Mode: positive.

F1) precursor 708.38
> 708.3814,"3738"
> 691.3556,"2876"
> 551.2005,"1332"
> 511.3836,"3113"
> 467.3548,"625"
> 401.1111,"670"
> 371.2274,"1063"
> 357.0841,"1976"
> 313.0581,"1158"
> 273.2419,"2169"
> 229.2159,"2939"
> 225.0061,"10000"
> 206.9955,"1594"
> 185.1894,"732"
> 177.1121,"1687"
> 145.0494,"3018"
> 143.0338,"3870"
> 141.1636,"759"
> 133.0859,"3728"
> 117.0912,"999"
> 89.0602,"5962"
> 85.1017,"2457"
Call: Small ions: 141.1636 C10H21+, 117.0912 C6H13O2+, 89.0602 C4H9O2+, 85.1017 C6H13+. Commonly read as 89.0602 (polyethylene glycol unit), though other structures fit. No formula scored well. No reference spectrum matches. RT 6.0 min.

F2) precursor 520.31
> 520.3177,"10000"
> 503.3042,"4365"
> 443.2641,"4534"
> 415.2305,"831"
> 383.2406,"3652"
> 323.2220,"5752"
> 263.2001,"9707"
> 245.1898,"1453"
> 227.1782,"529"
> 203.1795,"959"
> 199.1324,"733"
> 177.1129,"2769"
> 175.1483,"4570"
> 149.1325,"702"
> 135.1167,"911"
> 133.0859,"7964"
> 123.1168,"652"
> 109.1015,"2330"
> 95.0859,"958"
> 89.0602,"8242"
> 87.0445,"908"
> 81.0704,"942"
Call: Small ions: 149.1325 C11H17+, 135.1167 C10H15+, 123.1168 C9H15+, 109.1015 C8H13+, 95.0859 C7H11+, 89.0602 C4H9O2+, 87.0445 C4H7O2+, 81.0704 C6H9+. Commonly read as 89.0602 (polyethylene glycol unit), though other structures fit. No formula scored well. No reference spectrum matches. RT 6.2 min.

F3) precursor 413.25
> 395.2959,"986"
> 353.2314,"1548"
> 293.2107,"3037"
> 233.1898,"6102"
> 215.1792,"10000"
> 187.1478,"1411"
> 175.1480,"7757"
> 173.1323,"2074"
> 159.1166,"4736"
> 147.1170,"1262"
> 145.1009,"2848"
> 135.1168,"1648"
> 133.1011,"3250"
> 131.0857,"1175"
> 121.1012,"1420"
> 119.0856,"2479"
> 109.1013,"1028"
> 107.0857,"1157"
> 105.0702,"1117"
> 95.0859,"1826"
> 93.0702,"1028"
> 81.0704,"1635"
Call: Small ions: 173.1323 C13H17+, 159.1166 C12H15+, 147.1170 C11H15+, 145.1009 C11H13+, 135.1168 C10H15+, 131.0857 C10H11+, 121.1012 C9H13+, 119.0856 C9H11+, 109.1013 C8H13+, 107.0857 C8H11+, 105.0702 C8H9+, 95.0859 C7H11+, 93.0702 C7H9+, 81.0704 C6H9+. No formula scored well. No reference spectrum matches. RT 6.1 min.

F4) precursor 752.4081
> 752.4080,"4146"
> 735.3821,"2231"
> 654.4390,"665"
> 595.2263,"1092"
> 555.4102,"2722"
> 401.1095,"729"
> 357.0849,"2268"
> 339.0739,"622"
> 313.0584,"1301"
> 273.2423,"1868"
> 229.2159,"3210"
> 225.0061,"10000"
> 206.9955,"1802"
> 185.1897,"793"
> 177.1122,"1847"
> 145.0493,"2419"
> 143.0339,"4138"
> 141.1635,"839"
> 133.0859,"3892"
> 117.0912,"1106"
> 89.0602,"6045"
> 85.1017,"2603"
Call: Small ions: 141.1635 C10H21+, 117.0912 C6H13O2+, 89.0602 C4H9O2+, 85.1017 C6H13+. Commonly read as 89.0602 (polyethylene glycol unit), though other structures fit. No formula scored well. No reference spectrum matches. RT 6.0 min.

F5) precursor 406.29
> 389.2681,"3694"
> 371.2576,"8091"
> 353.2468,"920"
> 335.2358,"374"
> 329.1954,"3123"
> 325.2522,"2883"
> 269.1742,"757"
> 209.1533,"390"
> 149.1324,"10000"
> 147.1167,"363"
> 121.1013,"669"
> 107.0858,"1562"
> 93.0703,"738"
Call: Small ions: 149.1324 C11H17+, 121.1013 C9H13+, 107.0858 C8H11+, 93.0703 C7H9+. No formula scored well. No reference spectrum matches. RT 6.0 min.

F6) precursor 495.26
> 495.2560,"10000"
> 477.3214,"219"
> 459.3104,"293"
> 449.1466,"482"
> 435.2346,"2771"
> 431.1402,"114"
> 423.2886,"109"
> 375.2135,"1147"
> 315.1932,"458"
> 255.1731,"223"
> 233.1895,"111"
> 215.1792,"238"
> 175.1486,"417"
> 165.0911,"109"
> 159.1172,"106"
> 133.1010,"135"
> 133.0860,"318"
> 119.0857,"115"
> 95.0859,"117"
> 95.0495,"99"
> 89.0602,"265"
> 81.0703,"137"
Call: Small ions: 89.0602 C4H9O2+. No formula scored well. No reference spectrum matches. RT 6.1 min.

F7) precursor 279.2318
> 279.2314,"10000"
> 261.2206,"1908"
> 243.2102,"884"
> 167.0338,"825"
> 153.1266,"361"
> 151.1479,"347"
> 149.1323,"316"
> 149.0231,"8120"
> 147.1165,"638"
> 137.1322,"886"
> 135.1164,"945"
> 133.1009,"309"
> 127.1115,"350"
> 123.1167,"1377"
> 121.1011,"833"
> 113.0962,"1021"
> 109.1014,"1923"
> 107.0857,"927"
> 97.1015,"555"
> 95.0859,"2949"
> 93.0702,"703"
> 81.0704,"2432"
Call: Small ions: 147.1165 C11H15+, 137.1322 C10H17+, 135.1164 C10H15+, 123.1167 C9H15+, 121.1011 C9H13+, 113.0962 C7H13O+, 109.1014 C8H13+, 107.0857 C8H11+, 97.1015 C7H13+, 95.0859 C7H11+, 93.0702 C7H9+, 81.0704 C6H9+. No formula scored well. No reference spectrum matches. RT 6.0 min.

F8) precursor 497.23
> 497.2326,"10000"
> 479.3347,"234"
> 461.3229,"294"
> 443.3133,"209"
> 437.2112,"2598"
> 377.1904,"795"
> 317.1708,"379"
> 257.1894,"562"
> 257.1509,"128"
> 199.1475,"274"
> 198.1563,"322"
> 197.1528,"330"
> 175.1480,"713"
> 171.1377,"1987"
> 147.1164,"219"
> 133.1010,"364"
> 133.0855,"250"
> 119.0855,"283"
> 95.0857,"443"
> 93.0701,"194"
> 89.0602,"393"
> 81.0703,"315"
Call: Small ions: 147.1164 C11H15+, 119.0855 C9H11+, 95.0857 C7H11+, 93.0701 C7H9+, 89.0602 C4H9O2+, 81.0703 C6H9+. Commonly read as 89.0602 (polyethylene glycol unit), though other structures fit. No formula scored well. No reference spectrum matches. RT 6.0 min.

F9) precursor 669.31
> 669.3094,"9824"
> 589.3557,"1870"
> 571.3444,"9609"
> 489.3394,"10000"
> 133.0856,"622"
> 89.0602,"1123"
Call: Small ions: 89.0602 C4H9O2+. No formula scored well. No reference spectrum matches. RT 6.0 min.

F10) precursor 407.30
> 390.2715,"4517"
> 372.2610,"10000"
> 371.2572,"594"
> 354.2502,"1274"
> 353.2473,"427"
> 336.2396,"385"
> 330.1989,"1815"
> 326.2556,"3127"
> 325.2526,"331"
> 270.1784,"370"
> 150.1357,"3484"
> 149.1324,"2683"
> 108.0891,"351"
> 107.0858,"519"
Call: Best ion formula, uncertain: C24H40NO4+. The selected precursor is its M+1 isotope peak. RT 6.0 min.

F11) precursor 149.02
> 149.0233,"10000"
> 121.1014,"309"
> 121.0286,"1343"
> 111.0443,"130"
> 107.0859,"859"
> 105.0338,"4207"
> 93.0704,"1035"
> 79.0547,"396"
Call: No formula scored well. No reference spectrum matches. RT 6.2 min.

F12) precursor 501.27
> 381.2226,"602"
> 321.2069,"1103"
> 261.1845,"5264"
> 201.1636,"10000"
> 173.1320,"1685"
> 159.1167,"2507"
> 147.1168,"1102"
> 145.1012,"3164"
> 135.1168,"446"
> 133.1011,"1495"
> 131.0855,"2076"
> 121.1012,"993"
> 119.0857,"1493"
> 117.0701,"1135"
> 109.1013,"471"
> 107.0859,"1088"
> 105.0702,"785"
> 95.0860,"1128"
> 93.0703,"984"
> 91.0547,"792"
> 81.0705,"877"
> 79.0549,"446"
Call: Small ions: 173.1320 C13H17+, 159.1167 C12H15+, 147.1168 C11H15+, 145.1012 C11H13+, 131.0855 C10H11+, 121.1012 C9H13+, 119.0857 C9H11+, 117.0701 C9H9+, 107.0859 C8H11+, 105.0702 C8H9+, 95.0860 C7H11+, 93.0703 C7H9+, 91.0547 C7H7+, 81.0705 C6H9+. No formula scored well. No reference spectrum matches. RT 6.2 min.

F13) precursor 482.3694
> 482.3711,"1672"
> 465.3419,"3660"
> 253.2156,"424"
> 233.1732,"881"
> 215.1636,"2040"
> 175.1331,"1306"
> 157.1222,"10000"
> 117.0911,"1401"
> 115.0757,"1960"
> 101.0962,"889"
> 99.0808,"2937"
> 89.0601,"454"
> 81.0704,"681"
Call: Small ions: 157.1222 C9H17O2+, 117.0911 C6H13O2+, 115.0757 C6H11O2+, 101.0962 C6H13O+, 99.0808 C6H11O+, 81.0704 C6H9+. No formula scored well. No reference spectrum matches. RT 6.0 min.

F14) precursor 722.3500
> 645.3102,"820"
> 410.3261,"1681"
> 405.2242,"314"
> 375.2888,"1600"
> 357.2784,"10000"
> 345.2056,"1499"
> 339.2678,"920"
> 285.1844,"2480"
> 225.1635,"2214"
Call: No formula scored well. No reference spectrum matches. RT 6.1 min.

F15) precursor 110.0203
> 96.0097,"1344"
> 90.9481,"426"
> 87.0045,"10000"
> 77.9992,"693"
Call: Likely magnesium adduct ion: MgC2H4N3O+. (p = 0.92). RT 6.0 min.

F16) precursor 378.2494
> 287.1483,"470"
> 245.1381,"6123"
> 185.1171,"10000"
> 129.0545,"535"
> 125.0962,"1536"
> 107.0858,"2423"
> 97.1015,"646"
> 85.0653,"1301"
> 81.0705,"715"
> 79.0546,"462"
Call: Small ions: 129.0545 C6H9O3+, 125.0962 C8H13O+, 107.0858 C8H11+, 97.1015 C7H13+, 85.0653 C5H9O+, 81.0705 C6H9+. No formula scored well. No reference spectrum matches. RT 6.2 min.

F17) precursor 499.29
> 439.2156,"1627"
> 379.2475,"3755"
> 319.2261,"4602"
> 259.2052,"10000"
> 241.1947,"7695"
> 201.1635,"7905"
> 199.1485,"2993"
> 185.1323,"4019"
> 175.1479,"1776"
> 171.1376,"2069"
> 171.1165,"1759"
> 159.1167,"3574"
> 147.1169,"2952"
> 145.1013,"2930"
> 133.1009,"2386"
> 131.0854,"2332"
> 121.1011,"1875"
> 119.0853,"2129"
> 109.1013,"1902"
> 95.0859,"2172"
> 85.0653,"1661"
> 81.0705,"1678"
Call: Small ions: 171.1165 C13H15+, 159.1167 C12H15+, 147.1169 C11H15+, 145.1013 C11H13+, 131.0854 C10H11+, 121.1011 C9H13+, 119.0853 C9H11+, 109.1013 C8H13+, 95.0859 C7H11+, 85.0653 C5H9O+, 81.0705 C6H9+. No formula scored well. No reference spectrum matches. RT 6.2 min.

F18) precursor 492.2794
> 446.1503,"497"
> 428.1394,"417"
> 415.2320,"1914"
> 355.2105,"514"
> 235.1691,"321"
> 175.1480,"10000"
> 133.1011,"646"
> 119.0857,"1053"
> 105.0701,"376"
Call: Small ions: 119.0857 C9H11+. No formula scored well. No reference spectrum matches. RT 6.1 min.

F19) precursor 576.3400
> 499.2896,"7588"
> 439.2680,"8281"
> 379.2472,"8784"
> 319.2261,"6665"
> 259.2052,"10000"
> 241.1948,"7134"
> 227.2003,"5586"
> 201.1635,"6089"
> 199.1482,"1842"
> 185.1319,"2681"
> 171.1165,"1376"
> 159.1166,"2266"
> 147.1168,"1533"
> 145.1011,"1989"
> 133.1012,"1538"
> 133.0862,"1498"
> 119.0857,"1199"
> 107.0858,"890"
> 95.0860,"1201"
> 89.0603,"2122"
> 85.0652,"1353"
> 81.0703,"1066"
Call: Small ions: 171.1165 C13H15+, 159.1166 C12H15+, 147.1168 C11H15+, 145.1011 C11H13+, 119.0857 C9H11+, 107.0858 C8H11+, 95.0860 C7H11+, 89.0603 C4H9O2+, 85.0652 C5H9O+, 81.0703 C6H9+. Commonly read as 89.0603 (polyethylene glycol unit), though other structures fit. No formula scored well. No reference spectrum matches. RT 6.2 min.

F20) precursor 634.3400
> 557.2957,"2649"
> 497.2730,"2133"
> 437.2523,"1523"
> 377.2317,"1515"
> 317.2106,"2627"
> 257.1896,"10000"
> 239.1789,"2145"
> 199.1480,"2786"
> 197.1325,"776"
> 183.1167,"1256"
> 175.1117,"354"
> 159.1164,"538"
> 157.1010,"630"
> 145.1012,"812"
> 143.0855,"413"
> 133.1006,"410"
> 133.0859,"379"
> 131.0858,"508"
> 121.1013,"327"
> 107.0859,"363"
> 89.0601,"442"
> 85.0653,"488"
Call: Small ions: 159.1164 C12H15+, 157.1010 C12H13+, 145.1012 C11H13+, 131.0858 C10H11+. No formula scored well. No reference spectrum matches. RT 6.0 min.

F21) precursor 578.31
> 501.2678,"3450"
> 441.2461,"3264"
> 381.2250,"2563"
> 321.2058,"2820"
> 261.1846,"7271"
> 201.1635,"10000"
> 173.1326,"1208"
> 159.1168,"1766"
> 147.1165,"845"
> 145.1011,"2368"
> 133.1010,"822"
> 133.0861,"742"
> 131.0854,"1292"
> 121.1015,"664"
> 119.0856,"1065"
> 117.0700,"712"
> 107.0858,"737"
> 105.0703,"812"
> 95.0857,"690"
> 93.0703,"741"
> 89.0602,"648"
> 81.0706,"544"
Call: Small ions: 173.1326 C13H17+, 159.1168 C12H15+, 147.1165 C11H15+, 145.1011 C11H13+, 131.0854 C10H11+, 121.1015 C9H13+, 119.0856 C9H11+, 117.0700 C9H9+, 107.0858 C8H11+, 105.0703 C8H9+, 95.0857 C7H11+, 93.0703 C7H9+, 89.0602 C4H9O2+, 81.0706 C6H9+. No formula scored well. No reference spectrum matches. RT 6.2 min.

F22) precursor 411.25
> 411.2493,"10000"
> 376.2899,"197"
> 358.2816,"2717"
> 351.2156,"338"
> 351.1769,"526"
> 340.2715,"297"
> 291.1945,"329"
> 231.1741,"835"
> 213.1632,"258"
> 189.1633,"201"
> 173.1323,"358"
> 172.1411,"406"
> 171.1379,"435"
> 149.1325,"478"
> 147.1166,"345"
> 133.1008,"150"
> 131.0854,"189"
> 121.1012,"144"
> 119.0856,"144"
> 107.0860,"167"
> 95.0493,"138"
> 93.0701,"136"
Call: Small ions: 173.1323 C13H17+, 171.1379 C10H19O2+, 149.1325 C11H17+, 147.1166 C11H15+, 131.0854 C10H11+, 121.1012 C9H13+, 119.0856 C9H11+, 107.0860 C8H11+, 95.0493 C6H7O+, 93.0701 C7H9+. No formula scored well. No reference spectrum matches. RT 6.1 min.

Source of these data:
Organism or sample type: Homo sapiens
Mass spectrometer: Q Exactive
Material: feces
Method: Q Exactive
Data set: AMG SeedGrant
Keywords: fecal, American gut, uk gut
